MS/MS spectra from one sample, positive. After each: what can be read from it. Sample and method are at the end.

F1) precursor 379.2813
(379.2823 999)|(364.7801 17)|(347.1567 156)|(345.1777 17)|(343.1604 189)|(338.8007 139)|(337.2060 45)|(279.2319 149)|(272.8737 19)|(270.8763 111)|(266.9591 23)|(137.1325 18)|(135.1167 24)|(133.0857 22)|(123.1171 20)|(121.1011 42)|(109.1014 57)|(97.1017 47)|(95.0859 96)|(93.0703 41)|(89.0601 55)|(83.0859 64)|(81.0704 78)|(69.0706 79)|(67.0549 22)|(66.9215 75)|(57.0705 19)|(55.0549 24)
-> Likely formula C21H40O4 ([M+Na]+, ion C21H40NaO4+). It comes off at 29.9 min.
Assigned peaks: 55.0549 C4H7+; 57.0705 C4H9+; 67.0549 C5H7+; 69.0706 C5H9+; 81.0704 C6H9+; 83.0859 C6H11+; 93.0703 C7H9+; 95.0859 C7H11+; 97.1017 C7H13+; 109.1014 C8H13+; 121.1011 C9H13+; 123.1171 C9H15+; 135.1167 C10H15+; 137.1325 C10H17+; 279.2319 C18H31O2+; 379.2823 precursor

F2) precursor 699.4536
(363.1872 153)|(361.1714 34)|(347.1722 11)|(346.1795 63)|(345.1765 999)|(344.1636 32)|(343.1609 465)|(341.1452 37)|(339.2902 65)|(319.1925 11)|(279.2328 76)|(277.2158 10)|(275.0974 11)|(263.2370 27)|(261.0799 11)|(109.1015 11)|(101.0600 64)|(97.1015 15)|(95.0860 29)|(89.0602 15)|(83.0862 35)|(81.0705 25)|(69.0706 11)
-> By mass alone: 101.0600 C5H9O2+. Candidate ion formulas, none certain: C35H63N4O10+, score 0.08. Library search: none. It comes off at 30.0 min.

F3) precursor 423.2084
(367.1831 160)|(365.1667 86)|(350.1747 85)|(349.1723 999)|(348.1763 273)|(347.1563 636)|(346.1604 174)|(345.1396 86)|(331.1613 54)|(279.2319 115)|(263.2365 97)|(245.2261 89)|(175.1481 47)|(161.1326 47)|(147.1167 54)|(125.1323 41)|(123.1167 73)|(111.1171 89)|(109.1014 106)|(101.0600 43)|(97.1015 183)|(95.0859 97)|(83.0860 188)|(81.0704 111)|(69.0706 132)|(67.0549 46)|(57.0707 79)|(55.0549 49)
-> Mass differences fit C2H5NO2 to 348.1763. By mass alone: 147.1167 C11H15+, 123.1167 C9H15+, 111.1171 C8H15+, 109.1014 C8H13+, 97.1015 C7H13+, 95.0859 C7H11+, 83.0860 C6H11+, 81.0704 C6H9+, 69.0706 C5H9+. No formula scored well. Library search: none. It comes off at 30.0 min.

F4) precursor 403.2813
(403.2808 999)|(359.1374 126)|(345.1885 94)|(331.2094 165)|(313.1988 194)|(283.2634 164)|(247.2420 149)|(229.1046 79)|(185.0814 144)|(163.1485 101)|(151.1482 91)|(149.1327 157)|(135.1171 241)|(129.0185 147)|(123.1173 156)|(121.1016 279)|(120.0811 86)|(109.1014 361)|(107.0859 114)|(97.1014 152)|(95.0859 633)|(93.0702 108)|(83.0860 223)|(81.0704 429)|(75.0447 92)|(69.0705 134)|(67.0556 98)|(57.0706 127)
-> By mass alone: 163.1485 C12H19+, 151.1482 C11H19+, 149.1327 C11H17+, 135.1171 C10H15+, 123.1173 C9H15+, 121.1016 C9H13+, 120.0811 C8H10N+, 109.1014 C8H13+, 107.0859 C8H11+, 97.1014 C7H13+, 95.0859 C7H11+, 93.0702 C7H9+, 83.0860 C6H11+, 81.0704 C6H9+, 75.0447 C3H7O2+, 69.0705 C5H9+, 57.0706 C4H9+. Candidate ion formulas, none certain: C23H40NaO4+, score 0.09. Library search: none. It comes off at 30.1 min.

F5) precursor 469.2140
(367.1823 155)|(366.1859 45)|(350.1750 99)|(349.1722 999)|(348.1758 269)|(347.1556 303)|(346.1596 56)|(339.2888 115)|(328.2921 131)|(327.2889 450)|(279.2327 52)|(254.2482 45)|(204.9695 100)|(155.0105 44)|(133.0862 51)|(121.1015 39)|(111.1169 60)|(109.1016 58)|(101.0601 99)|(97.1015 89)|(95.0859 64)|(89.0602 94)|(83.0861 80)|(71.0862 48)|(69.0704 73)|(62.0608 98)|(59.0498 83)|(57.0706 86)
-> By mass alone: 133.0862 C6H13O3+, 111.1169 C8H15+, 109.1016 C8H13+, 101.0601 C5H9O2+, 97.1015 C7H13+, 95.0859 C7H11+, 89.0602 C4H9O2+, 83.0861 C6H11+, 69.0704 C5H9+, 62.0608 C2H8NO+, 59.0498 C3H7O+, 57.0706 C4H9+. No formula scored well. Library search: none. It comes off at 30.1 min.

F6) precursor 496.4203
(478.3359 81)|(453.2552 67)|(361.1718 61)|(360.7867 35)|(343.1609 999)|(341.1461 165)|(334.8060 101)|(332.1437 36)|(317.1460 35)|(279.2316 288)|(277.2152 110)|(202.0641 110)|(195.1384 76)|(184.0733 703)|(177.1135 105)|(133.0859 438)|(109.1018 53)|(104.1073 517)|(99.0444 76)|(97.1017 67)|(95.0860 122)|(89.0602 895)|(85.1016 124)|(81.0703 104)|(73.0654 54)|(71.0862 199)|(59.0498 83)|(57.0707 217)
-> By mass alone: 109.1018 C8H13+, 104.1073 C5H14NO+, 99.0444 C5H7O2+, 97.1017 C7H13+, 95.0860 C7H11+, 89.0602 C4H9O2+, 85.1016 C6H13+, 81.0703 C6H9+, 73.0654 C4H9O+, 71.0862 C5H11+, 59.0498 C3H7O+, 57.0707 C4H9+. Commonly read as 104.1073 (choline), 89.0602 (polyethylene glycol unit), though other structures fit. No formula scored well. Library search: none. It comes off at 29.8 min.

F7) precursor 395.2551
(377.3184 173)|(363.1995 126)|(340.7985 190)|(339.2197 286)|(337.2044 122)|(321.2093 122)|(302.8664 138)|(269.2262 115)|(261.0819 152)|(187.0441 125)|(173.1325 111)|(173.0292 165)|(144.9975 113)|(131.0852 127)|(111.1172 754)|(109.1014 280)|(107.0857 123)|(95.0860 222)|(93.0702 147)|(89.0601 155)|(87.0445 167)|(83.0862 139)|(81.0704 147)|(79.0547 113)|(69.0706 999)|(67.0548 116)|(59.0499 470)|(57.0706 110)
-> Likely the lipid MG 18:1 (C21H40O4, [M+K]+). This ion alone may not settle the call. It comes off at 29.9 min.
Assigned peaks: 57.0706 C4H9+; 59.0499 C3H7O+; 67.0548 C5H7+; 69.0706 C5H9+; 79.0547 C6H7+; 81.0704 C6H9+; 83.0862 C6H11+; 87.0445 C4H7O2+; 93.0702 C7H9+; 95.0860 C7H11+; 107.0857 C8H11+; 109.1014 C8H13+; 111.1172 C8H15+; 131.0852 C10H11+; 173.1325 C13H17+; 269.2262 C20H29+

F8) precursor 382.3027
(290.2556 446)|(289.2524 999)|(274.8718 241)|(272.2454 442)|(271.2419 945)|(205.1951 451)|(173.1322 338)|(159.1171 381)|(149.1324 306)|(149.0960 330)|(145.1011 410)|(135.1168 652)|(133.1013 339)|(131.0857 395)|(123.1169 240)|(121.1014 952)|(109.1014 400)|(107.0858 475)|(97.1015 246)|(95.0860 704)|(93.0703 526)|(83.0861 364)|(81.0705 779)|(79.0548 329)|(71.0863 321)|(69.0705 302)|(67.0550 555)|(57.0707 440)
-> Tentatively the lipid MG 20:3 (C23H40O4, [M+H]+). What was isolated is the M+1 isotope of that ion. It comes off at 29.9 min.

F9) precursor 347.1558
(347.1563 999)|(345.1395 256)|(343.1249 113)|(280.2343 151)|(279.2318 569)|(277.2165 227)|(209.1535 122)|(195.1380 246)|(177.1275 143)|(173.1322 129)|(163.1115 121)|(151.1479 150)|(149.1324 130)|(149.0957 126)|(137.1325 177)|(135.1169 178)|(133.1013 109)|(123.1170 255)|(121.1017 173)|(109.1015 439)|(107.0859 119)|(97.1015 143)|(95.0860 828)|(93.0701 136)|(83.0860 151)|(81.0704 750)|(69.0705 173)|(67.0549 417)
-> By mass alone: 151.1479 C11H19+, 149.1324 C11H17+, 137.1325 C10H17+, 135.1169 C10H15+, 133.1013 C10H13+, 123.1170 C9H15+, 121.1017 C9H13+, 109.1015 C8H13+, 107.0859 C8H11+, 97.1015 C7H13+, 95.0860 C7H11+, 93.0701 C7H9+, 83.0860 C6H11+, 81.0704 C6H9+, 69.0705 C5H9+, 67.0549 C5H7+. No formula scored well. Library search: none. It comes off at 30.1 min.

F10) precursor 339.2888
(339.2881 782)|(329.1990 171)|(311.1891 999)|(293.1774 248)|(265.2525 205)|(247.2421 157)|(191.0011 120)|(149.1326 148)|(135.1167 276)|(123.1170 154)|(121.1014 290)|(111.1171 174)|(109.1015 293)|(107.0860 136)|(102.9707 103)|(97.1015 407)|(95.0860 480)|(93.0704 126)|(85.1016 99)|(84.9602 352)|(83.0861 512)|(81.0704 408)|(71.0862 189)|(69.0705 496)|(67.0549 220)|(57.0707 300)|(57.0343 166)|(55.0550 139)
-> By mass alone: 149.1326 C11H17+, 135.1167 C10H15+, 123.1170 C9H15+, 121.1014 C9H13+, 111.1171 C8H15+, 109.1015 C8H13+, 107.0860 C8H11+, 97.1015 C7H13+, 95.0860 C7H11+, 93.0704 C7H9+, 85.1016 C6H13+, 83.0861 C6H11+, 81.0704 C6H9+, 71.0862 C5H11+, 69.0705 C5H9+, 67.0549 C5H7+, 57.0707 C4H9+, 57.0343 C3H5O+, 55.0550 C4H7+. No formula scored well. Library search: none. It comes off at 29.9 min.

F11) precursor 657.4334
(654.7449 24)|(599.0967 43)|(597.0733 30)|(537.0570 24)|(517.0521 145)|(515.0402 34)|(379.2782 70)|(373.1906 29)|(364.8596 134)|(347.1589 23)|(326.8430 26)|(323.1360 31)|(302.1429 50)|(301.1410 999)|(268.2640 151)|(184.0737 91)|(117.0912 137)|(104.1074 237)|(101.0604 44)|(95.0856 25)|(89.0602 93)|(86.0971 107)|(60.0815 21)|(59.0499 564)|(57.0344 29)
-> By mass alone: 117.0912 C6H13O2+, 104.1074 C5H14NO+, 89.0602 C4H9O2+, 86.0971 C5H12N+, 59.0499 C3H7O+. Commonly read as 104.1074 (choline), though other structures fit. No formula scored well. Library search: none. It comes off at 30.0 min.

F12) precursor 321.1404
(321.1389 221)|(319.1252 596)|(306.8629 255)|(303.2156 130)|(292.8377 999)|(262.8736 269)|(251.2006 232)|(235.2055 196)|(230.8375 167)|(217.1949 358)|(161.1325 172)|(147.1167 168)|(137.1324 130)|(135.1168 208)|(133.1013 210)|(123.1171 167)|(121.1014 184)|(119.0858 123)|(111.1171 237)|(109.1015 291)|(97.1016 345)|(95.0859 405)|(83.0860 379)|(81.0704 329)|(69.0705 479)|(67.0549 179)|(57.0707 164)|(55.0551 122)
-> By mass alone: 137.1324 C10H17+, 135.1168 C10H15+, 133.1013 C10H13+, 123.1171 C9H15+, 121.1014 C9H13+, 119.0858 C9H11+, 111.1171 C8H15+, 109.1015 C8H13+, 97.1016 C7H13+, 95.0859 C7H11+, 83.0860 C6H11+, 81.0704 C6H9+, 69.0705 C5H9+, 67.0549 C5H7+, 57.0707 C4H9+. No formula scored well. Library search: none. It comes off at 30.0 min.

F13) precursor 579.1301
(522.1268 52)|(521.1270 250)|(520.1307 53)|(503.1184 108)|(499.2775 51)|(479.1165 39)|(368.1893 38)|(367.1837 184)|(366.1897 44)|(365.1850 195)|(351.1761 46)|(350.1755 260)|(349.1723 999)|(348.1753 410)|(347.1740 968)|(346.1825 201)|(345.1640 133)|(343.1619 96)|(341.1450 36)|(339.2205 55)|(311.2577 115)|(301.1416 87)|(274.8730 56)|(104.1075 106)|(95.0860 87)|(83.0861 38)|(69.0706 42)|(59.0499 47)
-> By mass alone: 104.1075 C5H14NO+, 95.0860 C7H11+. No formula scored well. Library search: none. It comes off at 30.0 min.

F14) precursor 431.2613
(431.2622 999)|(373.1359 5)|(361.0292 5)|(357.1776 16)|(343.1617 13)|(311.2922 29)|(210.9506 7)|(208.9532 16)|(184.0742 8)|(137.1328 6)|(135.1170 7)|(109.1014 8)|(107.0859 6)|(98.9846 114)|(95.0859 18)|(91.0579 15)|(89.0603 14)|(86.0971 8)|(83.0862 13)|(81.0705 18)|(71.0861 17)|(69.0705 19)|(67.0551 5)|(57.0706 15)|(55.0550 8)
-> Likely formula C20H40O8 ([M+Na]+, ion C20H40NaO8+). Class: Carboxylic acids and derivatives. This ion alone may not settle the call. It comes off at 30.2 min.
Assigned peaks: 55.0550 C4H7+; 57.0706 C4H9+; 67.0551 C5H7+; 69.0705 C5H9+; 71.0861 C5H11+; 81.0705 C6H9+; 83.0862 C6H11+; 89.0603 C4H9O2+; 95.0859 C7H11+; 107.0859 C8H11+; 109.1014 C8H13+; 135.1170 C10H15+; 137.1328 C10H17+; 431.2622 precursor

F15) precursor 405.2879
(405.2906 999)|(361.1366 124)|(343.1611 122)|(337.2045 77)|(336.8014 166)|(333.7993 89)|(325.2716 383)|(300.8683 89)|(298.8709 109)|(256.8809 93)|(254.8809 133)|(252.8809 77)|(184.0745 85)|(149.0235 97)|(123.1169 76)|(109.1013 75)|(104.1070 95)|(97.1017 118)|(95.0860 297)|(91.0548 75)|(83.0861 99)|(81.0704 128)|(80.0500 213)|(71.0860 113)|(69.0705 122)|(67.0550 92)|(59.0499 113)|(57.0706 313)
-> By mass alone: 123.1169 C9H15+, 109.1013 C8H13+, 104.1070 C5H14NO+, 97.1017 C7H13+, 95.0860 C7H11+, 91.0548 C7H7+, 83.0861 C6H11+, 81.0704 C6H9+, 80.0500 C5H6N+, 71.0860 C5H11+, 69.0705 C5H9+, 67.0550 C5H7+, 59.0499 C3H7O+, 57.0706 C4H9+. Commonly read as 104.1070 (choline), 91.0548 (benzyl or tropylium), though other structures fit. No formula scored well. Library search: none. It comes off at 30.0 min.

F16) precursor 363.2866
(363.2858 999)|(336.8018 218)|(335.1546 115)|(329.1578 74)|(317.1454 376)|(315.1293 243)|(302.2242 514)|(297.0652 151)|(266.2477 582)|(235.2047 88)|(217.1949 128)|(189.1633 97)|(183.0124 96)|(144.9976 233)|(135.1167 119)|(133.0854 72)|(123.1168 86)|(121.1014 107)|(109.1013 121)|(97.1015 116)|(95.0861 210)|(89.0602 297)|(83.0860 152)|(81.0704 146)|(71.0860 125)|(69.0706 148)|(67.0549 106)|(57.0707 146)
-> By mass alone: 135.1167 C10H15+, 123.1168 C9H15+, 121.1014 C9H13+, 109.1013 C8H13+, 97.1015 C7H13+, 95.0861 C7H11+, 89.0602 C4H9O2+, 83.0860 C6H11+, 81.0704 C6H9+, 71.0860 C5H11+, 69.0706 C5H9+, 67.0549 C5H7+, 57.0707 C4H9+. Commonly read as 89.0602 (polyethylene glycol unit), though other structures fit. No formula scored well. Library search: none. It comes off at 30.0 min.

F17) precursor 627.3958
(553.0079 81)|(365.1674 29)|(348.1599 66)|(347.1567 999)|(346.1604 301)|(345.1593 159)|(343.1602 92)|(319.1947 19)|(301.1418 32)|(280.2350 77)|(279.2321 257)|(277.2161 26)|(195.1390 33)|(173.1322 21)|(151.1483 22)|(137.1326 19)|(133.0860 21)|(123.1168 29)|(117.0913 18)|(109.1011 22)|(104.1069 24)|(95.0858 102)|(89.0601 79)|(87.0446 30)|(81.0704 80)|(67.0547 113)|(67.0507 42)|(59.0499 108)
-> By mass alone: 95.0858 C7H11+, 89.0601 C4H9O2+, 81.0704 C6H9+, 67.0547 C5H7+, 59.0499 C3H7O+. No formula scored well. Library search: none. It comes off at 29.9 min.

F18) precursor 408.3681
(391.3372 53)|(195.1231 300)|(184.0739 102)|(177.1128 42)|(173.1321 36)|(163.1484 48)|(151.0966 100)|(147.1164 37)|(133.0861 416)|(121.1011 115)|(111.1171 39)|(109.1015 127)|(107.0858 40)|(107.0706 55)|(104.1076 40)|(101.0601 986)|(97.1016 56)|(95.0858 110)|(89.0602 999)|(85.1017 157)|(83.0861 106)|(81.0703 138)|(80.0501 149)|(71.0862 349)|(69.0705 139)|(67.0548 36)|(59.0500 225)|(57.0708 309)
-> Likely formula C22H46O5 ([M+NH4]+, ion C22H50NO5+). Class: Organooxygen compounds. It comes off at 29.9 min.
Assigned peaks: 57.0708 C4H9+; 59.0500 C3H7O+; 69.0705 C5H9+; 71.0862 C5H11+; 81.0703 C6H9+; 83.0861 C6H11+; 85.1017 C6H13+; 95.0858 C7H11+; 97.1016 C7H13+; 101.0601 C5H9O2+; 107.0706 C4H11O3+; 107.0858 C8H11+; 109.1015 C8H13+; 121.1011 C9H13+; 151.0966 C6H15O4+; 163.1484 C12H19+; 195.1231 C8H19O5+
Chance of each structure for C22H46O5 [M+NH4]+: 2-[2-[2-(2-tetradecoxyethoxy)ethoxy]ethoxy]ethanol, CCCCCCCCCCCCCCOCCOCCOCCOCCO 0.45; something else 0.55

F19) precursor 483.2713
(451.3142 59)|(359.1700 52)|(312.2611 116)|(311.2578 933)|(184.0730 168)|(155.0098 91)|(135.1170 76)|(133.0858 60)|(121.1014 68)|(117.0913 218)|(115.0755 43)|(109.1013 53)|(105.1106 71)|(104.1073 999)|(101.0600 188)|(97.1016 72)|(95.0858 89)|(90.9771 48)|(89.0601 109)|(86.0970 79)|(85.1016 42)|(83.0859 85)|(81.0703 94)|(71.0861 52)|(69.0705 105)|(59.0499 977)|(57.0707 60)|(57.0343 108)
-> Composition C22H44O9P+; not identified further. Class: Glycerophospholipids. It comes off at 30.1 min.
Assigned peaks: 57.0343 C3H5O+; 57.0707 C4H9+; 59.0499 C3H7O+; 69.0705 C5H9+; 71.0861 C5H11+; 81.0703 C6H9+; 83.0859 C6H11+; 85.1016 C6H13+; 89.0601 C4H9O2+; 95.0858 C7H11+; 97.1016 C7H13+; 101.0600 C5H9O2+; 109.1013 C8H13+; 115.0755 C6H11O2+; 117.0913 C6H13O2+; 121.1014 C9H13+; 133.0858 C6H13O3+; 135.1170 C10H15+; 155.0098 C3H8O5P+; 184.0730 C9H12O4+•; 311.2578 C19H35O3+

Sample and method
Organism or sample type: Bathymodiolus azoricus
Mass spectrometer: Q Exactive
Preparation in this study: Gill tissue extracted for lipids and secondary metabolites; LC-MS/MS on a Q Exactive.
Run details: material: gill tissue
Dataset: Bathymodiolus comp
